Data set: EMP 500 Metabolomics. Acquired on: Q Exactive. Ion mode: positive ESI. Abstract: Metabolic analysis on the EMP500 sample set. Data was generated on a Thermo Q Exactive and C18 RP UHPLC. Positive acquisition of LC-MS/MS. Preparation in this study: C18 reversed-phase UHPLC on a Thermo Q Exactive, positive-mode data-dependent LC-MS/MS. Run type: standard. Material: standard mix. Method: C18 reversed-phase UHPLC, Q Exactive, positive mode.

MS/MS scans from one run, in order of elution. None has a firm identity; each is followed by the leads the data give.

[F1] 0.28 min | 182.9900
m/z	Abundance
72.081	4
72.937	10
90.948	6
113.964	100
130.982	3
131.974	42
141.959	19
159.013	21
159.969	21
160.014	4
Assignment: Reads as inorganic or metal-containing ion. (p = 0.80)

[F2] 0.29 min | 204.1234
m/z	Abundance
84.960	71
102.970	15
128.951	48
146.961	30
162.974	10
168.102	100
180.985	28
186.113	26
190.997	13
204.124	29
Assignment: Ion formula probably C9H18NO4+. Some main peaks are unassigned, so the spectrum may be mixed.

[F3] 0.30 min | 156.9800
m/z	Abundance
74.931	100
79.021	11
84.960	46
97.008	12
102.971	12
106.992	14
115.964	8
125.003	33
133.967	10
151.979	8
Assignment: Reads as inorganic or metal-containing ion. (p = 0.80)

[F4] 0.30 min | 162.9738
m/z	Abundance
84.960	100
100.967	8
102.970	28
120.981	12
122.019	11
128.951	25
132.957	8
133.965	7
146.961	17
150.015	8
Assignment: Reads as inorganic or metal-containing ion. (p = 0.80)

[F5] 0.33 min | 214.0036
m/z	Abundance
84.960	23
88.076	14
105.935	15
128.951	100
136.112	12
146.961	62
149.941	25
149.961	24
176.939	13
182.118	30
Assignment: Reads as inorganic or metal-containing ion. (p = 0.80)

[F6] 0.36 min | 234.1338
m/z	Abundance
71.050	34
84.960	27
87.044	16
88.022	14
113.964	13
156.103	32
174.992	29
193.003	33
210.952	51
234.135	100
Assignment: Ion formula probably C10H20NO5+. This scan alone may not settle the call.

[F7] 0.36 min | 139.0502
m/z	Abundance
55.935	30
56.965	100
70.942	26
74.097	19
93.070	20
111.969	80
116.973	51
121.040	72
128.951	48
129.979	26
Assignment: Ion formula C6H7N2O2+; adduct and structure open. This scan alone may not settle the call. Some main peaks are unassigned, so the spectrum may be mixed.

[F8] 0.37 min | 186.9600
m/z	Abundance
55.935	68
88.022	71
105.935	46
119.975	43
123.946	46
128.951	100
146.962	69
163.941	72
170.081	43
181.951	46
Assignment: Reads as inorganic or metal-containing ion. (p = 0.80)

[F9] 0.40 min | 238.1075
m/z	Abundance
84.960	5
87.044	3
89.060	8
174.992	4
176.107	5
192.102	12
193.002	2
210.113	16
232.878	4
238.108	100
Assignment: Likely formula C12H15NO4 ([M+H]+, ion C12H16NO4+). (p = 0.73).
Assigned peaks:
  87.044 C4H7O2+
  89.060 C4H9O2+
  176.107 C11H14NO+ loss of CH2O3
  192.102 C11H14NO2+ loss of CH2O2
  210.113 C11H16NO3+ loss of CO
  238.108 precursor

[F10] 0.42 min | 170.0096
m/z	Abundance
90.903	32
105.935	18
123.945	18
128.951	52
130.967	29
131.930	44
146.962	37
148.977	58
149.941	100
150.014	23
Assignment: Reads as inorganic or metal-containing ion. (p = 0.80)

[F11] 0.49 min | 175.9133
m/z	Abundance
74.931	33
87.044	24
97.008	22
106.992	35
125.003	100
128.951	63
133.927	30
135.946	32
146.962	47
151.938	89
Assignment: Reads as inorganic or metal-containing ion. (p = 0.80)

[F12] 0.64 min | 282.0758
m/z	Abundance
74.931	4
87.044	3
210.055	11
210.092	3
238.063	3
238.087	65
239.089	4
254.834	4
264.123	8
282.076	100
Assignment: Likely formula C16H11NO4 ([M+H]+, ion C16H12NO4+). (p = 0.79).
Assigned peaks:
  210.055 C13H8NO2+ loss of C3H4O2
  210.092 C14H12NO+ loss of C2O3
  238.087 C15H12NO2+ loss of CO2
  282.076 precursor

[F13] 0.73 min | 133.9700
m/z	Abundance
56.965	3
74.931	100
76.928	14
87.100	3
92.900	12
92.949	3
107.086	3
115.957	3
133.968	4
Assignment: Reads as inorganic or metal-containing ion. (p = 0.80)

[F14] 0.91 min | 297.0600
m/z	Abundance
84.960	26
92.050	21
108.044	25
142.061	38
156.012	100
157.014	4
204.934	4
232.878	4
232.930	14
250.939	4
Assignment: By mass alone: 142.061 C5H8N3O2+, 108.044 C6H6NO+, 92.050 C6H6N+.

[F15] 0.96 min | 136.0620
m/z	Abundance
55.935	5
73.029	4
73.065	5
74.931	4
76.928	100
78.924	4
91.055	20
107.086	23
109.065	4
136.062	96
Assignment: Ion formula probably C5H6N5+.

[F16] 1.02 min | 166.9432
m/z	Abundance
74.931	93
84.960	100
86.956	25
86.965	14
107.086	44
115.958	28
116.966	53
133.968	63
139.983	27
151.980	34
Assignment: Reads as inorganic or metal-containing ion. (p = 0.80)

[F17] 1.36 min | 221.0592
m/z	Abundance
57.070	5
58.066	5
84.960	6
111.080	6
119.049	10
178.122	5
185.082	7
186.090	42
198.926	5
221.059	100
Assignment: Likely formula C10H9ClN4 ([M+H]+, ion C10H10ClN4+). This scan alone may not settle the call. (p = 0.77).
Structure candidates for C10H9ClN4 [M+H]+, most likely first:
  0.05 4-N-(6-chloropyridazin-3-yl)benzene-1,4-diamine, Nc1ccc(Nc2ccc(Cl)nn2)cc1
  0.05 Nc1ccc(Nc2nccc(Cl)n2)cc1 (in silico)
  0.05 4-N-(5-chloropyrimidin-2-yl)benzene-1,4-diamine, Nc1ccc(Nc2ncc(Cl)cn2)cc1
  0.85 something else
Assigned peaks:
  185.082 C10H9N4+ loss of HCl
  186.090 C10H10N4+•
  221.059 precursor

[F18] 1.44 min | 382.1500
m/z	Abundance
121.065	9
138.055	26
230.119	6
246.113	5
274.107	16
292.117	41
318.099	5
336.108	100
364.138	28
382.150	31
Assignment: Likely formula C18H23NO8 ([M+H]+, ion C18H24NO8+). (p = 0.82).
Assigned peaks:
  121.065 C8H9O+
  138.055 C7H8NO2+
  246.113 C14H16NO3+
  274.107 C15H16NO4+
  292.117 C15H18NO5+ loss of C3H6O3
  336.108 C16H18NO7+ loss of C2H6O
  382.150 precursor

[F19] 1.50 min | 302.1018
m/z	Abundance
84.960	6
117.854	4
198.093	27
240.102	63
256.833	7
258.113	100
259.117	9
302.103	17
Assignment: Precursor loses CO2 to 258.113. Candidate ion formulas, none certain: C16H16NO5+ (score 0.82, explains 54%). Top candidate: [M+H]+ of C16H15NO5. Under C16H16NO5+: assigned ions: 258.113 C15H16NO3+, 240.102 C15H14NO2+.

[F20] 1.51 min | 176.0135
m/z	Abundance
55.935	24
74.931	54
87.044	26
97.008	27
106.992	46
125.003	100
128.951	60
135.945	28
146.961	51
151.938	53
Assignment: Reads as inorganic or metal-containing ion. (p = 0.80)

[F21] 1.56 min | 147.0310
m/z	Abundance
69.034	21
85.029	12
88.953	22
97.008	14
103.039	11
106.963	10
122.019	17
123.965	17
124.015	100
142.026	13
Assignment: By mass alone: 85.029 C4H5O2+, 69.034 C4H5O+.

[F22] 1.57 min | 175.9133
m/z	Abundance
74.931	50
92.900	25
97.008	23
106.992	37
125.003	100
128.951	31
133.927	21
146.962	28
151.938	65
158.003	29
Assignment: Reads as inorganic or metal-containing ion. (p = 0.80)

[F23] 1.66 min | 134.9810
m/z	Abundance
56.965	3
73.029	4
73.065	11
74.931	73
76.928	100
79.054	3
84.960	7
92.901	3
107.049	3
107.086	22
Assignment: Reads as inorganic or metal-containing ion. (p = 0.80)

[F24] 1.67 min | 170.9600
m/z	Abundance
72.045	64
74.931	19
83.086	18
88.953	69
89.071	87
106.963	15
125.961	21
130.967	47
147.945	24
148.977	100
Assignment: Reads as inorganic or metal-containing ion. (p = 0.80)

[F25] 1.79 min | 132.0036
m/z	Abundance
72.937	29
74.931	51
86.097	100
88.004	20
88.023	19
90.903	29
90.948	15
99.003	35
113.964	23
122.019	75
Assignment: No confident match or formula.

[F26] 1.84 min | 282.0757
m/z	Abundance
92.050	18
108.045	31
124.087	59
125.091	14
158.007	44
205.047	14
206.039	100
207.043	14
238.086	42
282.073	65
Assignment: Precursor loses CO2 to 238.086. By mass alone: 124.087 C6H10N3+, 108.045 C6H6NO+, 92.050 C6H6N+.

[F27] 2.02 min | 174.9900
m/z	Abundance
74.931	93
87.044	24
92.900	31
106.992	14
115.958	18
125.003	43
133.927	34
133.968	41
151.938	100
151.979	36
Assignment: Reads as inorganic or metal-containing ion. (p = 0.80)

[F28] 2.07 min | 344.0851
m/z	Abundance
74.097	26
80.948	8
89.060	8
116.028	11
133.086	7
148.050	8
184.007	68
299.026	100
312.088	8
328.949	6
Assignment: By mass alone: 133.086 C6H13O3+, 89.060 C4H9O2+, 74.097 C4H12N+.

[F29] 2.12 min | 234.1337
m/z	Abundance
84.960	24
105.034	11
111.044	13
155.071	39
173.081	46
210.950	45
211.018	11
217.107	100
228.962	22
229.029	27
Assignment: [M+NH4]+ of C10H16O5; best candidate, uncertain: Lactone G (AA-DEG), O=C1CCCCC(=O)OCCOCCO1. (p = 0.59).
Structure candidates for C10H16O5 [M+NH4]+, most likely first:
  0.59 Lactone G (AA-DEG), O=C1CCCCC(=O)OCCOCCO1
  0.41 something else
Assigned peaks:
  105.034 C7H5O+
  111.044 C6H7O2+
  155.071 C8H11O3+ loss of C2H9NO2
  173.081 C8H13O4+ loss of C2H7NO
  217.107 C10H17O5+ loss of NH3

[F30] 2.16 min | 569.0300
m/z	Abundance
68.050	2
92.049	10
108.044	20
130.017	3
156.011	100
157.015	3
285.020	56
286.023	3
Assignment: Possibly a dimer of the ion at 285.020. By mass alone: 108.044 C6H6NO+, 92.049 C6H6N+.
